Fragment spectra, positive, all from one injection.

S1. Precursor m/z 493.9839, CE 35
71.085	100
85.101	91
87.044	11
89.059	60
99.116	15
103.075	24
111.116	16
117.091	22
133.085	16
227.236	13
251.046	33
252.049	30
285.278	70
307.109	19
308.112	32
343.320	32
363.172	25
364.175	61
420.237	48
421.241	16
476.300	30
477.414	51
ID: No confident match or formula. Eluted at 1.7 min.

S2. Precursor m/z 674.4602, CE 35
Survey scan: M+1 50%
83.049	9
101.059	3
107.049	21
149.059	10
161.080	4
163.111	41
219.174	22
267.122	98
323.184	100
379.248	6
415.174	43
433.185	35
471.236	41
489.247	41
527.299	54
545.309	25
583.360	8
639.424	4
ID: Tentatively CC(C)(C)c1cc(CCC(=O)OCC(CO)(CO)COC(=O)CCc2cc(C(C)(C)C)c(O)c(C(C)(C)C)c2)cc(C(C)(C)C)c1O (C39H60O8, [M+NH4]+). Likely class: Benzene and substituted derivatives. Eluted at 1.7 min.
Ranked candidates for C39H60O8 [M+NH4]+: CC(C)(C)c1cc(CCC(=O)OCC(CO)(CO)COC(=O)CCc2cc(C(C)(C)C)c(O)c(C(C)(C)C)c2)cc(C(C)(C)C)c1O: 0.58; none of these: 0.42
Peaks: 639.424 C39H59O7+ (loss of H2O + NH3); 545.309 C31H45O8+; 489.247 C27H37O8+; 433.185 C23H29O8+; 323.184 C18H27O5+; 267.122 C14H19O5+; 219.174 C15H23O+; 163.111 C11H15O+; 161.080 C7H13O4+; 149.059 C9H9O2+; 107.049 C7H7O+; 83.049 C5H7O+

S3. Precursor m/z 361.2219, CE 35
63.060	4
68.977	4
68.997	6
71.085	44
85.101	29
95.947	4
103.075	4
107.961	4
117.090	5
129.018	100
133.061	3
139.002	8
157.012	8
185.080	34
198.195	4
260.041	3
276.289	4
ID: Tentatively Tributyl citrate, CCCCOC(=O)CC(O)(CC(=O)OCCCC)C(=O)OCCCC (C18H32O7, [M+H]+). The spectrum may be mixed. Eluted at 1.7 min.
Ranked candidates for C18H32O7 [M+H]+: Tributyl citrate, CCCCOC(=O)CC(O)(CC(=O)OCCCC)C(=O)OCCCC: 0.55; CCCCCCCCOC(=O)CC(O)(CC(=O)OCCCC)C(=O)O: 0.17; 2-(2-dodecoxy-2-oxoethyl)-2-hydroxybutanedioic acid, CCCCCCCCCCCCOC(=O)CC(O)(CC(=O)O)C(=O)O: 0.07; tris(2-methylpropyl) 2-hydroxypropane-1,2,3-tricarboxylate, CC(C)COC(=O)CC(O)(CC(=O)OCC(C)C)C(=O)OCC(C)C: 0.06; none of these: 0.15
Peaks: 185.080 C9H13O4+; 157.012 C6H5O5+; 129.018 C5H5O4+; 117.090 C6H13O2+; 85.101 C6H13+; 71.085 C5H11+; 68.997 C3HO2+

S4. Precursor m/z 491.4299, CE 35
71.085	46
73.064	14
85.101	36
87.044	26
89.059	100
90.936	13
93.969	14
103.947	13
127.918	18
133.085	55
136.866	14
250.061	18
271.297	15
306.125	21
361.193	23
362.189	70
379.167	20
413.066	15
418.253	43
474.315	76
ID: Tentatively 2-[2-[2-[2-(2-octadecoxyethoxy)ethoxy]ethoxy]ethoxy]ethanol, CCCCCCCCCCCCCCCCCCOCCOCCOCCOCCOCCO or a related isomer (C28H58O6, [M+H]+). Some main peaks are unassigned, so the spectrum may be mixed. The spectrum may be mixed. Eluted at 1.7 min.

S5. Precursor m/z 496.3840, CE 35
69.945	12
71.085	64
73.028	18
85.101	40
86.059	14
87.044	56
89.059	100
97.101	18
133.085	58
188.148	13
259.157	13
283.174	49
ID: No annotation. The spectrum may be mixed. Eluted at 1.7 min.

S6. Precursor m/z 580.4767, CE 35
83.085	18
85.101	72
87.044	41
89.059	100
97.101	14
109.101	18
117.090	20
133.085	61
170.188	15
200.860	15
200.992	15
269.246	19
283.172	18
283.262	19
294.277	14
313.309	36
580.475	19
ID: Tentative composition C31H66NO8+. The spectrum may be mixed. Eluted at 1.7 min.
Ranked candidates for C31H62O8 [M+NH4]+: CCCCCCCCCCCCCCCCOCCOCCOCCOCCOCCOCCOCC1CO1 (in silico): 0.08; CCCCCCCCCCCCCCCCOCCOCCOCC1COCCOCCOCCOCCO1 (in silico): 0.07; none of these: 0.85
Peaks: 580.475 C31H66NO8+ precursor; 313.309 C20H41O2+; 283.262 C18H35O2+; 269.246 C17H33O2+; 117.090 C6H13O2+; 109.101 C8H13+; 97.101 C7H13+; 87.044 C4H7O2+; 85.101 C6H13+; 83.085 C6H11+

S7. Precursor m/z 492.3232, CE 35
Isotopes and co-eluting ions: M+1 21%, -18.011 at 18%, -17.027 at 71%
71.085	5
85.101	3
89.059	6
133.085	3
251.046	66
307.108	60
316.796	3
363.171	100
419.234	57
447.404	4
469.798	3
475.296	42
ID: Tentatively bis(2,4-ditert-butylphenyl) hydrogen phosphate, CC(C)(C)c1ccc(OP(=O)(O)Oc2ccc(C(C)(C)C)cc2C(C)(C)C)c(C(C)(C)C)c1 (C28H43O4P, [M+NH4]+). Likely class: Organic phosphoric acids and derivatives. Eluted at 1.7 min.
Ranked candidates for C28H43O4P [M+NH4]+: bis(2,4-ditert-butylphenyl) hydrogen phosphate, CC(C)(C)c1ccc(OP(=O)(O)Oc2ccc(C(C)(C)C)cc2C(C)(C)C)c(C(C)(C)C)c1: 0.62; bis(2,6-ditert-butylphenyl) hydrogen phosphate, CC(C)(C)c1cccc(C(C)(C)C)c1OP(=O)(O)Oc1c(C(C)(C)C)cccc1C(C)(C)C: 0.04; bis(3,5-ditert-butylphenyl) hydrogen phosphate, CC(C)(C)c1cc(OP(=O)(O)Oc2cc(C(C)(C)C)cc(C(C)(C)C)c2)cc(C(C)(C)C)c1: 0.03; none of these: 0.31
Peaks: 475.296 C28H44O4P+ (loss of NH3); 419.234 C24H36O4P+ (loss of C4H11N); 363.171 C20H28O4P+; 307.108 C16H20O4P+; 251.046 C12H12O4P+; 71.085 C5H11+

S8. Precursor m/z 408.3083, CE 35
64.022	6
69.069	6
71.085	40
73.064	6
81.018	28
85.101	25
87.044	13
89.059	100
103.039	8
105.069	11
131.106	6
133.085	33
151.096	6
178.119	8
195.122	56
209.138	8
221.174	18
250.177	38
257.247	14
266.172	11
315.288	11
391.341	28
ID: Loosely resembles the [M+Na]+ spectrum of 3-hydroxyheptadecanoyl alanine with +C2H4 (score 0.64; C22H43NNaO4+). The spectrum may be mixed. Eluted at 1.7 min.

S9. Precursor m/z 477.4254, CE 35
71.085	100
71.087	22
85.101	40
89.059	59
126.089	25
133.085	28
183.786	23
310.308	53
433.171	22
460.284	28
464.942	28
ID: Unknown. Eluted at 1.7 min.

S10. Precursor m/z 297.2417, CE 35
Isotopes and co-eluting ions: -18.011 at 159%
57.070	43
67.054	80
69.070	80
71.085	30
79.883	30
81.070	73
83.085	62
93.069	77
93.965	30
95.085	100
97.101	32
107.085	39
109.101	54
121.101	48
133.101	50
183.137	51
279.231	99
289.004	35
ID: Composition C18H33O3+; not identified further. A better scan would help confirm this. Eluted at 1.7 min.
Peaks: 279.231 C18H31O2+ (loss of H2O); 183.137 C11H19O2+; 133.101 C10H13+; 121.101 C9H13+; 109.101 C8H13+; 107.085 C8H11+; 97.101 C7H13+; 95.085 C7H11+; 93.069 C7H9+; 83.085 C6H11+; 81.070 C6H9+; 71.085 C5H11+; 69.070 C5H9+; 67.054 C5H7+; 57.070 C4H9+

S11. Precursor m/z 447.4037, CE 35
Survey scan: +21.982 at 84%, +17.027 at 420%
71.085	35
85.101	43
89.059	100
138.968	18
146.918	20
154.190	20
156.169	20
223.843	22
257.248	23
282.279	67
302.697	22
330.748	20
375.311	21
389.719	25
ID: Tentative composition C26H55O5+. A better scan would help confirm this. Eluted at 1.7 min.

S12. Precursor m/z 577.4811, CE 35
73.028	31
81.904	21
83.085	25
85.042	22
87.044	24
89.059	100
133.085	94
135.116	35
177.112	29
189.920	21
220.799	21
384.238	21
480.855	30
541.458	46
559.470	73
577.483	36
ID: Tentative composition C36H65O5+. Eluted at 1.7 min.
Peaks: 577.483 C36H65O5+ precursor; 559.470 C36H63O4+ (loss of H2O); 541.458 C36H61O3+ (loss of 2 H2O); 135.116 C10H15+; 87.044 C4H7O2+; 83.085 C6H11+; 73.028 C3H5O2+

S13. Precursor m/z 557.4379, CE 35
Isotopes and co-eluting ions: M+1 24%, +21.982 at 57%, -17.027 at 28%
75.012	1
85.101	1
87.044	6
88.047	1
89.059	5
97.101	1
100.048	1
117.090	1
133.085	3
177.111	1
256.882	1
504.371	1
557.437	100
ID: Ranked ion formulas (unconfirmed): C32H61O7+ 0.39. Eluted at 1.7 min.

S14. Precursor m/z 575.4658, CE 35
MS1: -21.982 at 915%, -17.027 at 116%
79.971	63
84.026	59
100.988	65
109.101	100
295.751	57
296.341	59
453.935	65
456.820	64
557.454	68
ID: Tentative composition C36H63O5+. Eluted at 1.7 min.

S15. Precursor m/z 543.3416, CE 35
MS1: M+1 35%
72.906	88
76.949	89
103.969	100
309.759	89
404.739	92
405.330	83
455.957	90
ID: Composition C31H47N2O6+; not identified further. Another ion of the same compound would help confirm this. Eluted at 1.7 min.

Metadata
Species: Homo sapiens
Mass spectrometer: Obitrap ID-X Tribrid
Method: HILIC, positive ESI, metabolomics
Time: 2-10 days (fresh, pre-placement)
Clinical group: deceased body donor
Decomposition stage: Fresh
Material: tibial bone
Study: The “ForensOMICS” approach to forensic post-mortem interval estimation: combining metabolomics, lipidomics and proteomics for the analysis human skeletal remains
